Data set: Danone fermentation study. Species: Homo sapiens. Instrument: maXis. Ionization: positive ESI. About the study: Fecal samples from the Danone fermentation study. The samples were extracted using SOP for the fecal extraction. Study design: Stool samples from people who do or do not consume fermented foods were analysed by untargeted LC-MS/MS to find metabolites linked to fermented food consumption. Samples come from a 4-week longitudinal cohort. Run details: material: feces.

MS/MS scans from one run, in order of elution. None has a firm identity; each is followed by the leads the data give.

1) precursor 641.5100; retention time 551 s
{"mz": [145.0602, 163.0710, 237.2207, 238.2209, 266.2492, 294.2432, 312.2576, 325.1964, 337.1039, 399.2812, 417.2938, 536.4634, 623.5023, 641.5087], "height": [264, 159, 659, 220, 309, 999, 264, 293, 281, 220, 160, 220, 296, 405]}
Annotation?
Ion C36H69N2O7+, likely [M+H]+ of C36H68N2O7; structure open.
Peak formulas, by exact mass: 145.0602 C5H9N2O3+; 163.0710 C5H11N2O4+; 237.2207 C16H29O+; 294.2432 C18H32NO2+; 417.2938 C21H41N2O6+; 641.5087 C36H69N2O7+ (precursor)
Ranked candidates for C36H68N2O7 [M+H]+: Topostin D (D640), CCCCCCCCCCCCCC(CC(=O)NCC(=O)NC(CO)C(=O)O)OC(=O)CCCCCCCCCCCC(C)C (14%); CC(C)CCCCCCCCCCCC(=O)OC(CCCCCCCCCCC(C)C)CC(=O)NCC(=O)NC(CO)C(=O)O (14%); NAGlySer 15:0/16:0, CCCCCCCCCCCCCCC(=O)OC(CCCCCCCC)CCCCCCC(=O)NCC(=O)NC(CO)C(=O)O (4%); none of these (68%)

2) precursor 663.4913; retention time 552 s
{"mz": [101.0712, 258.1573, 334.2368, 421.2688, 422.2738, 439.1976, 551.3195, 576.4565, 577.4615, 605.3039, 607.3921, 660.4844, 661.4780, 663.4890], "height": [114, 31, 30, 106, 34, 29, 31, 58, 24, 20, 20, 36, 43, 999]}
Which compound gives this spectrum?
Tentative composition C36H68N2NaO7+. This scan alone may not settle the call.
Peak formulas, by exact mass: 101.0712 C4H9N2O+; 334.2368 C20H32NO3+; 421.2688 C21H38N2NaO5+; 576.4565 C33H63NNaO5+ loss of C3H5NO2; 663.4890 C36H68N2NaO7+ (precursor)
Ranked candidates for C36H68N2O7 [M+Na]+: CC(C)CCCCCCCCCCCC(=O)OC(CCCCCCCCCCC(C)C)CC(=O)NCC(=O)NC(CO)C(=O)O (28%); Topostin D (D640), CCCCCCCCCCCCCC(CC(=O)NCC(=O)NC(CO)C(=O)O)OC(=O)CCCCCCCCCCCC(C)C (10%); NAGlySer 15:0/16:0, CCCCCCCCCCCCCCC(=O)OC(CCCCCCCC)CCCCCCC(=O)NCC(=O)NC(CO)C(=O)O (3%); none of these (59%)

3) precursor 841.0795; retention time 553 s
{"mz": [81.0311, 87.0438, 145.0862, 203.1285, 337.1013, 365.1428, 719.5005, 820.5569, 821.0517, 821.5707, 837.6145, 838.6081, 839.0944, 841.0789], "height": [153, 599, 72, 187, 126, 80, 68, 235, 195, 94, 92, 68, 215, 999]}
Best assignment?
Fragments with one fitting formula: 145.0862 C7H13O3+, 87.0438 C4H7O2+.

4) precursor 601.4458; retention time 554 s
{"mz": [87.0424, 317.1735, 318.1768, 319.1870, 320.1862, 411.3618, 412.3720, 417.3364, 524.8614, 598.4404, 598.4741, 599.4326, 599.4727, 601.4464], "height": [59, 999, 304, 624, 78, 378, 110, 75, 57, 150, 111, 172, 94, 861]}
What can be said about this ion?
Tentative composition C37H61O6+. This scan alone may not settle the call.

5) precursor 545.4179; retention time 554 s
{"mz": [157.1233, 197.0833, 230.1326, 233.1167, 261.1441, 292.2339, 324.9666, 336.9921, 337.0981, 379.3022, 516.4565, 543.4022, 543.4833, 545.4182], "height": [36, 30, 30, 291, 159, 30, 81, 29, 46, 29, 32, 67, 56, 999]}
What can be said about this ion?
Tentative composition C34H57O5+. This scan alone may not settle the call.

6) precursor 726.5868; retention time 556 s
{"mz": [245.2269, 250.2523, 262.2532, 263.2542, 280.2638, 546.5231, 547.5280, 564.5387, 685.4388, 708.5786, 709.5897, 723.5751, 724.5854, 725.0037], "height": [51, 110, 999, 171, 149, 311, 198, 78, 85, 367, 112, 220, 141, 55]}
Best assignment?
Tentatively the lipid HexCer 36:2;O2 (C42H79NO8, [M+H]+).
Peak formulas, by exact mass: 245.2269 C18H29+; 250.2523 C17H32N+; 262.2532 C18H32N+; 280.2638 C18H34NO+; 546.5231 C36H68NO2+; 708.5786 C42H78NO7+ loss of H2O

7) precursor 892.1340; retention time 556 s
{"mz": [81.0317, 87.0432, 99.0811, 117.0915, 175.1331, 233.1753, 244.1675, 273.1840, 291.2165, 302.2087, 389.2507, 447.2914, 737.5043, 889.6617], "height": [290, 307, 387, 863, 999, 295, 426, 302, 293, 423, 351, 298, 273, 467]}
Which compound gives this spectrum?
Fragments with one fitting formula: 117.0915 C6H13O2+, 99.0811 C6H11O+, 87.0432 C4H7O2+.

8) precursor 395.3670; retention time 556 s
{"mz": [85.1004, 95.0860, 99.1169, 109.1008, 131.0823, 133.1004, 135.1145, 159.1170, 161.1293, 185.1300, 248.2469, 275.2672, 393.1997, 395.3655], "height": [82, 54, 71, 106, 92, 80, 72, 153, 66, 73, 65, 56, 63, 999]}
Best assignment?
Tentative composition C29H47+.

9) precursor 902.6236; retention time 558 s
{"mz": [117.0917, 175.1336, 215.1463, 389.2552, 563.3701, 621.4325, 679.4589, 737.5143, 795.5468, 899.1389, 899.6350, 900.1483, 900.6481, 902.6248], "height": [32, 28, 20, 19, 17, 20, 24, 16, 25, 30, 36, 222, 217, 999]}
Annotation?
Fragments with one fitting formula: 117.0917 C6H13O2+.

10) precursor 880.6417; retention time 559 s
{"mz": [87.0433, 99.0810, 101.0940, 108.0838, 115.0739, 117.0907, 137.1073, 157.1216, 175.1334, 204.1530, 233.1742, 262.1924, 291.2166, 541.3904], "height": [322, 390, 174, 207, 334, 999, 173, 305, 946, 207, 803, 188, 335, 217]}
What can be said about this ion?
Fragments with one fitting formula: 137.1073 C8H13N2+, 99.0810 C6H11O+, 87.0433 C4H7O2+.

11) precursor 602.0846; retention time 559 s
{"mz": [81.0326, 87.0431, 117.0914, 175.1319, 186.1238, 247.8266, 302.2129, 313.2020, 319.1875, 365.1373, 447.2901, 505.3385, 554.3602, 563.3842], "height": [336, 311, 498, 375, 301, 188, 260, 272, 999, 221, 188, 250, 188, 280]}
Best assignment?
Fragments with one fitting formula: 117.0914 C6H13O2+, 87.0431 C4H7O2+.

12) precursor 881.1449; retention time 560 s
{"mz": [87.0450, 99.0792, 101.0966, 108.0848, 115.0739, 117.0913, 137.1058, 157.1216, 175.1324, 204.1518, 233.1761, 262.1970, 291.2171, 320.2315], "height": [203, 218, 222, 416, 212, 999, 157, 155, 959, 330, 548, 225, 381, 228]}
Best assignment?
Fragments with one fitting formula: 117.0913 C6H13O2+, 101.0966 C6H13O+.

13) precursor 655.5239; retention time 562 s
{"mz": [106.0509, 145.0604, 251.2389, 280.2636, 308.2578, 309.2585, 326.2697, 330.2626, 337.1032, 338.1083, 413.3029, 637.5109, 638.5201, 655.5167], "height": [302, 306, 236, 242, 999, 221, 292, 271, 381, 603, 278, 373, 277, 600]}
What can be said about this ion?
Precursor loses H2O to 637.5109. Fragments with one fitting formula: 145.0604 C5H9N2O3+.

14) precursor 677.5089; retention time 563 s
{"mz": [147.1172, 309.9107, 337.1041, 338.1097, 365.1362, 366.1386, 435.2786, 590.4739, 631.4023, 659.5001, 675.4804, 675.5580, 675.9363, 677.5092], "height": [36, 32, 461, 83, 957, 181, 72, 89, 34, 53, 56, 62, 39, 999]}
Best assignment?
Tentative composition C37H70N2NaO7+. This scan alone may not settle the call.

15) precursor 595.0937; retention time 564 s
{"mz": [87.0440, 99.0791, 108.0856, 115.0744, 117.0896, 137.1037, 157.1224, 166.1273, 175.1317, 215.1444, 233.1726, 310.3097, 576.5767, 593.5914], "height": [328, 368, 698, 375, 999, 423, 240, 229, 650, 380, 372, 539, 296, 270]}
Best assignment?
Fragments with one fitting formula: 157.1224 C9H17O2+, 87.0440 C4H7O2+.

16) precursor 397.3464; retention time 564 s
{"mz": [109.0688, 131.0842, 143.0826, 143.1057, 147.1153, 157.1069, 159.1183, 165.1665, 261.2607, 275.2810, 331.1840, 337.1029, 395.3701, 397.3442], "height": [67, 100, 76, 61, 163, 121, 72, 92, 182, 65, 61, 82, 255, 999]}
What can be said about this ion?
Composition C28H45O+; not identified further. This scan alone may not settle the call.

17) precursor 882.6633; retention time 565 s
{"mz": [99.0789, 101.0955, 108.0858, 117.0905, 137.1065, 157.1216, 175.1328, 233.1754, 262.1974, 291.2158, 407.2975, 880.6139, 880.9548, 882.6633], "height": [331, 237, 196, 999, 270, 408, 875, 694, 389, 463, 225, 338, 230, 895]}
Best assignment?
Fragments with one fitting formula: 137.1065 C8H13N2+.

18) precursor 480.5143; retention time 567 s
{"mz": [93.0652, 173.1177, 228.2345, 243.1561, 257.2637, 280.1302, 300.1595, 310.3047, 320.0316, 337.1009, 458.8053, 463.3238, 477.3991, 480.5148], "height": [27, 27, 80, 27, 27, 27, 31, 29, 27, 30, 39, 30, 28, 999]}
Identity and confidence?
Tentative composition C32H66NO+. This scan alone may not settle the call.

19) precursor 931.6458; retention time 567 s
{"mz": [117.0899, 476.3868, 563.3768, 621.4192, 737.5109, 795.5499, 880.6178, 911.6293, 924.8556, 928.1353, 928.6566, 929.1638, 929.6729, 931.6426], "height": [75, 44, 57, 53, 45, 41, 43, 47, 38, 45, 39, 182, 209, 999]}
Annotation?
Not annotated.

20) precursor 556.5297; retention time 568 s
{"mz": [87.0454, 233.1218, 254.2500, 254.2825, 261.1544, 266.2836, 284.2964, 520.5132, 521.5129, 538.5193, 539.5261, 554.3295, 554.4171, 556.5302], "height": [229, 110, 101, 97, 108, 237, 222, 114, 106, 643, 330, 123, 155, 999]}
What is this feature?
Ion C34H70NO4+, likely [M+H]+ of C34H69NO4; structure open.

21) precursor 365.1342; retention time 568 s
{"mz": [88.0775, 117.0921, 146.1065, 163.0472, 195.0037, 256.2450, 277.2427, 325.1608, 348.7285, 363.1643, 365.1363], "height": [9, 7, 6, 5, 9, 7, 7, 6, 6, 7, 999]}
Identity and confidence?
Tentative composition C20H22NaO5+. This scan alone may not settle the call.

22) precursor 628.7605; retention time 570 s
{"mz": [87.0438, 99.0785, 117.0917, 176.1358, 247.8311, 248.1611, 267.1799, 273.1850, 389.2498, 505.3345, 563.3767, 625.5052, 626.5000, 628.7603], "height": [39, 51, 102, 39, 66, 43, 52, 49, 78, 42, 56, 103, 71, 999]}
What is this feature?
Reads as inorganic or metal-containing ion. This scan alone may not settle the call.

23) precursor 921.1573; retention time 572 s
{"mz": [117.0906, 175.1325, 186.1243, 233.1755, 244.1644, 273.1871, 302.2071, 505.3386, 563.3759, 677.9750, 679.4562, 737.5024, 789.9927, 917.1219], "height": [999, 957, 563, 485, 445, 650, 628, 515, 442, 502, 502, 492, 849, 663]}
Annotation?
Unassigned.

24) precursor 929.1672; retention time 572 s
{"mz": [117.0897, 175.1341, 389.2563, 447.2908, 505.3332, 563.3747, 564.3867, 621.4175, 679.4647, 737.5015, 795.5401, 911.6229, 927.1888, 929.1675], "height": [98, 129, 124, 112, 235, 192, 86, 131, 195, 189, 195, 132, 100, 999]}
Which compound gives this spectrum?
Unknown.

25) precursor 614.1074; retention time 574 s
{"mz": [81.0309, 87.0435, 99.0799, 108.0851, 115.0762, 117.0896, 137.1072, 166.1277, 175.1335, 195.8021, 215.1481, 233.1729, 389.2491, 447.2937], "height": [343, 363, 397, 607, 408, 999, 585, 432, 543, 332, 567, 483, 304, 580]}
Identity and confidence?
Fragments with one fitting formula: 137.1072 C8H13N2+, 87.0435 C4H7O2+.

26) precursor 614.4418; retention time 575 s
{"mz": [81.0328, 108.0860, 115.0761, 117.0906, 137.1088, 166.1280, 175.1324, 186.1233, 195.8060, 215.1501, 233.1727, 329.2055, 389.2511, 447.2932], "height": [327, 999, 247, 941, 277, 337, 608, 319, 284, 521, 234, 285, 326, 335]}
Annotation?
Fragments with one fitting formula: 115.0761 C6H11O2+.

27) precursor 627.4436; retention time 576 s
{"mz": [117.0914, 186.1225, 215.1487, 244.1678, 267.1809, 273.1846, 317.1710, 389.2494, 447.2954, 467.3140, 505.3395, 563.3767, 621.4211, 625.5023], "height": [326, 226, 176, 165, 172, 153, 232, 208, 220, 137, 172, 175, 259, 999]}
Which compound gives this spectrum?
Fragments with one fitting formula: 117.0914 C6H13O2+.

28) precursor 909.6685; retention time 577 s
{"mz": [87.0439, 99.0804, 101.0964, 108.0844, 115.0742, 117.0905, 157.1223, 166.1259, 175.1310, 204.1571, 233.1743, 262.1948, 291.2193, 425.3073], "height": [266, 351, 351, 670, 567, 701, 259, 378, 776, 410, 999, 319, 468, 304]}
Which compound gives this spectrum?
Fragments with one fitting formula: 157.1223 C9H17O2+, 101.0964 C6H13O+, 99.0804 C6H11O+, 87.0439 C4H7O2+.

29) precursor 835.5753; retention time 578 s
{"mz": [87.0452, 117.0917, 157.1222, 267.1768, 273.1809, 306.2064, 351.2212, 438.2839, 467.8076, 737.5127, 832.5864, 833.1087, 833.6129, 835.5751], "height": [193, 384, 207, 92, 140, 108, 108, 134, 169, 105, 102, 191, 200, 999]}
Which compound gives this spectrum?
Fragments with one fitting formula: 157.1222 C9H17O2+, 117.0917 C6H13O2+.
